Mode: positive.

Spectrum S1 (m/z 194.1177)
* [194.1178,100] "precursor"
* [153.0912,8] "C9H13O2+"
* [135.0442,53] "C8H7O2+"
* [107.0492,3] "C7H7O+"
* [89.0599,5]
* [58.0656,18] "C3H8N+"
Result: Likely formula C11H16NO2 ([M]+, ion C11H16NO2+). (p = 0.86). RT = 2.8 min.
Possible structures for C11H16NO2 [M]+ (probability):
  (4-carboxyphenyl)methyl-trimethylazanium, C[N+](C)(C)Cc1ccc(C(=O)O)cc1 0.57
  (3-carboxyphenyl)methyl-trimethylazanium, C[N+](C)(C)Cc1cccc(C(=O)O)c1 0.06
  not listed 0.37

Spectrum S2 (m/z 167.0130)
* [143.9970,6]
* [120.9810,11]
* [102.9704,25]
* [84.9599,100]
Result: Likely inorganic or metal-containing ion. (p = 0.80). RT = 2.9 min

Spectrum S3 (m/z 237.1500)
* [237.1486,100] "precursor"
* [219.1374,8] "C14H19O2+"
* [201.1265,1] "C14H17O+"
* [181.0858,10] "C10H13O3+"
* [177.1284,8] "C12H17O+"
* [173.1328,4] "C13H17+"
* [163.0753,8] "C10H11O2+"
* [159.1171,24] "C12H15+"
* [153.0916,2] "C9H13O2+"
* [151.0756,1] "C9H11O2+"
* [142.1227,11]
* [139.0757,2] "C8H11O2+"
* [138.0498,2]
* [137.0593,5] "C8H9O2+"
* [136.0526,6] "C8H8O2+•"
* [135.1166,1] "C10H15+"
* [135.0805,5] "C9H11O+"
* [133.1004,1] "C10H13+"
* [131.0857,2] "C10H11+"
* [123.0806,1] "C8H11O+"
* [121.1013,2] "C9H13+"
* [121.0647,5] "C8H9O+"
* [119.0853,1] "C9H11+"
* [117.0697,1] "C9H9+"
* [111.0805,1] "C7H11O+"
* [109.0649,4] "C7H9O+"
* [107.0857,2] "C8H11+"
* [105.0701,1] "C8H9+"
* [99.0440,4] "C5H7O2+"
* [95.0490,1] "C6H7O+"
* [93.0700,2] "C7H9+"
* [87.0441,1] "C4H7O2+"
* [85.0285,1] "C4H5O2+"
* [83.0492,2] "C5H7O+"
* [81.0700,1] "C6H9+"
* [57.0704,1] "C4H9+"
Result: Likely formula C14H20O3 ([M+H]+, ion C14H21O3+). (p = 0.87). RT = 2.9 min

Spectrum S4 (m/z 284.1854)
* [252.1688,8]
* [251.1641,36]
* [244.7609,8]
* [239.1493,33]
* [233.1542,9]
* [228.2384,7]
* [207.1380,27] "C13H19O2+"
* [195.1024,8] "C11H15O3+"
* [189.1279,28] "C13H17O+"
* [179.1065,16] "C11H15O2+"
* [177.1126,8]
* [177.0909,11]
* [151.0756,65] "C9H11O2+"
* [145.1003,9]
* [135.0816,8]
* [133.1013,8] "C10H13+"
* [133.0856,47]
* [125.0965,8] "C8H13O+"
* [121.1017,7] "C9H13+"
* [121.0651,8] "C8H9O+"
* [105.0704,8] "C8H9+"
* [95.0853,7] "C7H11+"
* [95.0498,7] "C6H7O+"
* [93.0703,7] "C7H9+"
* [89.0598,100]
* [74.0966,9]
* [73.0288,11] "C3H5O2+"
* [64.9602,6]
* [58.9881,5]
Result: Likely formula C15H22O4 ([M+NH4]+, ion C15H26NO4+). (p = 0.80). RT = 2.9 min

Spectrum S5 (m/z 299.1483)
* [280.2644,12]
* [239.1279,36] "C13H19O4+"
* [221.1179,14] "C13H17O3+"
* [203.1074,14] "C13H15O2+"
* [197.1179,17] "C11H17O3+"
* [181.0858,11] "C10H13O3+"
* [179.1077,19] "C11H15O2+"
* [175.1119,5] "C12H15O+"
* [161.0967,5] "C11H13O+"
* [157.0504,16] "C7H9O4+"
* [155.0708,19] "C8H11O3+"
* [133.1015,5] "C10H13+"
* [133.0864,5] "C6H13O3+"
* [125.0963,100] "C8H13O+"
* [121.0651,4] "C8H9O+"
* [107.0856,33] "C8H11+"
* [105.0704,5] "C8H9+"
* [101.0236,8] "C4H5O3+"
* [89.0600,4] "C4H9O2+"
* [87.0445,7] "C4H7O2+"
* [83.0132,15] "C4H3O2+"
* [70.0656,7]
* [60.0814,12]
Result: Ion formula probably C13H24NaO6+. Another ion of the same compound would help confirm this. (p = 0.50). RT = 2.9 min

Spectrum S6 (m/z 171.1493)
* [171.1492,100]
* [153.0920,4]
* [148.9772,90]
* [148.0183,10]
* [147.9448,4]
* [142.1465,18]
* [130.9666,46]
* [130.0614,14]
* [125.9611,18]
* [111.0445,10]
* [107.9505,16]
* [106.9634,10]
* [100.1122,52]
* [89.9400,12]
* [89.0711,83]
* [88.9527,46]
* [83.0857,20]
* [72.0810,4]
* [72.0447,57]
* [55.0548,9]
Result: Likely formula C9H18N2O ([M+H]+, ion C9H19N2O+). RT = 2.9 min

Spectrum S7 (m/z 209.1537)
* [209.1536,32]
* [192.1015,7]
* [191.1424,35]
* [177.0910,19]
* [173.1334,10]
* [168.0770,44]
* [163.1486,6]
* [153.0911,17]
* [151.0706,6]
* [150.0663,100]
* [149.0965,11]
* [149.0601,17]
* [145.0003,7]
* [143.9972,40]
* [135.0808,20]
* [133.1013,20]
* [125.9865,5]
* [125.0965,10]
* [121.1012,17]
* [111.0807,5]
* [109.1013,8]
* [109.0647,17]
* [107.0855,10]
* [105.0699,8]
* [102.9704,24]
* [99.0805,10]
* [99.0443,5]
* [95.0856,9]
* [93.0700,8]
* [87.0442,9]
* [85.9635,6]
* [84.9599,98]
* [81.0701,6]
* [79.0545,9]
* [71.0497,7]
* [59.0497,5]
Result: Likely formula C13H20O2 ([M+H]+, ion C13H21O2+). RT = 2.9 min

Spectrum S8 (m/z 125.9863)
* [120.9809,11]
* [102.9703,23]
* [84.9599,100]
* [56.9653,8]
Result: Probably not a sample metabolite as such: calcium adduct ion, CaC3H4NO2+. (p = 0.65). RT = 2.9 min

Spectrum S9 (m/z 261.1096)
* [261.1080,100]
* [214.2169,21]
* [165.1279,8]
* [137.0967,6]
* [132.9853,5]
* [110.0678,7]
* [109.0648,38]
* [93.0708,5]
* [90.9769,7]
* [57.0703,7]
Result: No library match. No formula scored well. By mass alone: 165.1279 C11H17O+, 137.0967 C9H13O+, 93.0708 C7H9+, 57.0703 C4H9+. RT = 3.1 min

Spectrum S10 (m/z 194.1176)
* [194.1177,100] "precursor"
* [136.0476,2]
* [135.0441,53] "C8H7O2+"
* [107.0491,3] "C7H7O+"
* [89.0599,4]
* [58.0656,18] "C3H8N+"
Result: Likely formula C11H16NO2 ([M]+, ion C11H16NO2+). (p = 0.88). RT = 3.1 min.
Possible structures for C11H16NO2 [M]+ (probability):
  (4-carboxyphenyl)methyl-trimethylazanium, C[N+](C)(C)Cc1ccc(C(=O)O)cc1 0.57
  (3-carboxyphenyl)methyl-trimethylazanium, C[N+](C)(C)Cc1cccc(C(=O)O)c1 0.06
  not listed 0.37

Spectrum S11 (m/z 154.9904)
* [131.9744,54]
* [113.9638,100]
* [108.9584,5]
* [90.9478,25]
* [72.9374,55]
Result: Likely inorganic or metal-containing ion. (p = 0.80). RT = 3.1 min

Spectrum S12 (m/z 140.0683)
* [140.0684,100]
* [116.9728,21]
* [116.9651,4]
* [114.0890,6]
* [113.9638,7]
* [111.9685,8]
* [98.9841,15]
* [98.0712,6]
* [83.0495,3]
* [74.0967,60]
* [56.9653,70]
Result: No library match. No formula scored well. By mass alone: 98.0712 C4H8N3+. RT = 3.1 min

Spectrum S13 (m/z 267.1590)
* [267.1584,43] "precursor"
* [207.1385,7] "C13H19O2+"
* [158.9968,5]
* [145.1022,4] "C11H13+"
* [133.0867,5]
* [125.0600,12] "C7H9O2+"
* [123.1169,97] "C9H15+"
* [95.0861,4] "C7H11+"
* [89.0601,15]
* [87.0443,6] "C4H7O2+"
* [85.0286,100] "C4H5O2+"
* [84.9600,16]
* [73.0289,15] "C3H5O2+"
* [67.0546,5] "C5H7+"
Result: Likely formula C15H22O4 ([M+H]+, ion C15H23O4+). (p = 0.86). RT = 3.2 min

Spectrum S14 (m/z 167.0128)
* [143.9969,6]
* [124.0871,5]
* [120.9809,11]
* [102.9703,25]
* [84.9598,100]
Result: Likely inorganic or metal-containing ion. (p = 0.80). RT = 3.2 min

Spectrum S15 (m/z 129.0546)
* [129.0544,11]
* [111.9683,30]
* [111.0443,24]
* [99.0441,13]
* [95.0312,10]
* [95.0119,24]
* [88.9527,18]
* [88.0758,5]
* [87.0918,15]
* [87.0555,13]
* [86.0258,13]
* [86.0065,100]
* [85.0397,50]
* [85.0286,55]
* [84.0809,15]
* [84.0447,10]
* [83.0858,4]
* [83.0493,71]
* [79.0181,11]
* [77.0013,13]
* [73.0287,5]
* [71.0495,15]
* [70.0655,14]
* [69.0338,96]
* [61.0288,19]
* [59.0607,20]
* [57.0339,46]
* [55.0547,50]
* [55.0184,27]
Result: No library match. No formula scored well. Neutral losses: H2O to 111.0443, CH2O2 to 83.0493, C2H4O2 to 69.0338, C2H2O3 to 55.0547. By mass alone: 111.0443 C6H7O2+, 87.0555 C3H7N2O+, 85.0397 C3H5N2O+, 85.0286 C4H5O2+, 84.0447 C4H6NO+, 83.0493 C5H7O+, 71.0495 C4H7O+, 69.0338 C4H5O+, 61.0288 C2H5O2+, 59.0607 C2H7N2+, 57.0339 C3H5O+, 55.0547 C4H7+, 55.0184 C3H3O+. RT = 3.3 min

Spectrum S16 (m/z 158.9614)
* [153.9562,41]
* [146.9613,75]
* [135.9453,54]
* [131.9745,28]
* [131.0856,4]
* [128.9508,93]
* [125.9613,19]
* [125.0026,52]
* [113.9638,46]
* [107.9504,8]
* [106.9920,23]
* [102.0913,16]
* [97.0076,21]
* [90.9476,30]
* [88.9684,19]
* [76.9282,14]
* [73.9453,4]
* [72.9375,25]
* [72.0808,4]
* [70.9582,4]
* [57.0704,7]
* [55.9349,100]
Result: Likely inorganic or metal-containing ion. (p = 0.80). RT = 3.4 min

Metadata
Source given for the study: environmental samples
Instrument: Q Exactive
Preparation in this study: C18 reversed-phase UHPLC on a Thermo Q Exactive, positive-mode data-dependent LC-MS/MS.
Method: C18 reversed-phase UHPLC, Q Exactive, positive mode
Project: EMP 500 Metabolomics
Accession: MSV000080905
